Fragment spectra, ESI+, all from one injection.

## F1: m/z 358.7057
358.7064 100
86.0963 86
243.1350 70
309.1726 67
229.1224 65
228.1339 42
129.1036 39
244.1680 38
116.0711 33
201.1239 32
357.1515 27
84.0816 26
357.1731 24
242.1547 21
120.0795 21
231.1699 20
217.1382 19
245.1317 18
Small ions: 116.0711 C5H10NO2+, 86.0963 C5H12N+, 84.0816 C5H10N+. RT = 2.4 min

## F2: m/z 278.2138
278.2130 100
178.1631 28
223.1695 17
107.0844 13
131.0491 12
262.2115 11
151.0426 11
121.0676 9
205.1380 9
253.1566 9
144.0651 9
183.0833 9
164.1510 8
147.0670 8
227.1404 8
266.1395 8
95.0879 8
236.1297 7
Small ions: 95.0879 C7H11+. RT = 3.6 min

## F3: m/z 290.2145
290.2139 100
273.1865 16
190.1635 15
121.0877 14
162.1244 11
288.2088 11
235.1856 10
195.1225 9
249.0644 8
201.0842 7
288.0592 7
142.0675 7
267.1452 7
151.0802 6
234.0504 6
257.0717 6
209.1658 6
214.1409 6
Best ion formula, uncertain: C18H28NO2+. RT = 3.7 min

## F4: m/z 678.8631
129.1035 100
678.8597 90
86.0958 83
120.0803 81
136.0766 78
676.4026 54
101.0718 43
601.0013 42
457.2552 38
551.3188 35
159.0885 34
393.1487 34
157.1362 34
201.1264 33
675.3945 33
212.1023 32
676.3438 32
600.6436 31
Small ions: 101.0718 C4H9N2O+, 86.0958 C5H12N+. RT = 4.5 min

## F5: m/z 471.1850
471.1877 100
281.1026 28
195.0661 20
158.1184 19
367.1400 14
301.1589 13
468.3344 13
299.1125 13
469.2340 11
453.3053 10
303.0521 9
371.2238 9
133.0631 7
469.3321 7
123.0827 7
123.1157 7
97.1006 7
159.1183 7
Small ions: 123.0827 C8H11O+, 97.1006 C7H13+. RT = 4.7 min

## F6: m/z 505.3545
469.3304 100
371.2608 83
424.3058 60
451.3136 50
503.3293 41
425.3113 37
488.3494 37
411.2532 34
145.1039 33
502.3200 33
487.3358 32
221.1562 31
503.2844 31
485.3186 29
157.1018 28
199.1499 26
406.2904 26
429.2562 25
Best ion formula, uncertain: C30H49O6+. Confidence 0.82. RT = 4.7 min.
Peak assignments: 157.1018 C12H13+; 199.1499 C15H19+; 221.1562 C14H21O2+; 371.2608 C24H35O3+; 425.3113 C28H41O3+; 469.3304 C30H45O4+

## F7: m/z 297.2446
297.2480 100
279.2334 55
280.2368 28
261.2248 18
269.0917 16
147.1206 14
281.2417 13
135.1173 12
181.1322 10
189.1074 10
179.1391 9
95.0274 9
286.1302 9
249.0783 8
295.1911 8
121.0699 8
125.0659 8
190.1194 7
Neutral losses: H2O to 279.2334, 2 H2O to 261.2248. RT = 4.8 min

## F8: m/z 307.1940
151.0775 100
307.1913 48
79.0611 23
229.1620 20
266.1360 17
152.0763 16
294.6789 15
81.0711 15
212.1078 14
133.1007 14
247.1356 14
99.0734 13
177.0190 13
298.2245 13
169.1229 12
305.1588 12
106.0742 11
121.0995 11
Best ion formula, uncertain: C18H27O4+. A better scan would help confirm this. Confidence 0.78. RT = 6.1 min.
Peak assignments: 81.0711 C6H9+; 133.1007 C10H13+; 151.0775 C9H11O2+; 169.1229 C10H17O2+; 229.1620 C16H21O+; 247.1356 C15H19O3+; 307.1913 C18H27O4+ (precursor)

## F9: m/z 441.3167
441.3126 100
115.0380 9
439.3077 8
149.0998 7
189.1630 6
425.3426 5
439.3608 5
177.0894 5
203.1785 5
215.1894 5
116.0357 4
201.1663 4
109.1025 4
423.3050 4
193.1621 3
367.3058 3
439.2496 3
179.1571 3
Neutral losses: H2O to 423.3050. Small ions: 109.1025 C8H13+. RT = 8.2 min

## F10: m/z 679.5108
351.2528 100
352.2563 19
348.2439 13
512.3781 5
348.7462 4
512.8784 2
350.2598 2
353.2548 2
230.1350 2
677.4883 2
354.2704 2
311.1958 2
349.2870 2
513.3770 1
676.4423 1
Tentatively the lipid MG 16:1 (C19H36O4, [2M+Na]+). This ion alone may not settle the call. Confidence 0.62. RT = 8.9 min

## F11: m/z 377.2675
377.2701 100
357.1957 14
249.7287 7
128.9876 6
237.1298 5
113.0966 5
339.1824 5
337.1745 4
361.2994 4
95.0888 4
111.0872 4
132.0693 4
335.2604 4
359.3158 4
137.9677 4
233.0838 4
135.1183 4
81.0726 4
Best ion formula, uncertain: C21H38NaO4+. This ion alone may not settle the call. RT = 10.6 min

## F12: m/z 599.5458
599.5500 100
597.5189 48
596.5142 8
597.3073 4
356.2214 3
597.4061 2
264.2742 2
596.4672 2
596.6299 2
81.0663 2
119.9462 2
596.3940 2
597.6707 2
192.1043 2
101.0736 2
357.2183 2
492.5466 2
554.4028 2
Best ion formula, uncertain: C37H72N2NaO2+. This ion alone may not settle the call. RT = 13.6 min

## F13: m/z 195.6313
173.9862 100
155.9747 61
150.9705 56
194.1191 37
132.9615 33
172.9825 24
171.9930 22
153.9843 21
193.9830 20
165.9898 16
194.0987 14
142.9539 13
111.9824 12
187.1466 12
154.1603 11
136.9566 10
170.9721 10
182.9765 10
Unassigned. RT = 15.0 min

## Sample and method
Source: Mus musculus
Mass spectrometer: maXis
Study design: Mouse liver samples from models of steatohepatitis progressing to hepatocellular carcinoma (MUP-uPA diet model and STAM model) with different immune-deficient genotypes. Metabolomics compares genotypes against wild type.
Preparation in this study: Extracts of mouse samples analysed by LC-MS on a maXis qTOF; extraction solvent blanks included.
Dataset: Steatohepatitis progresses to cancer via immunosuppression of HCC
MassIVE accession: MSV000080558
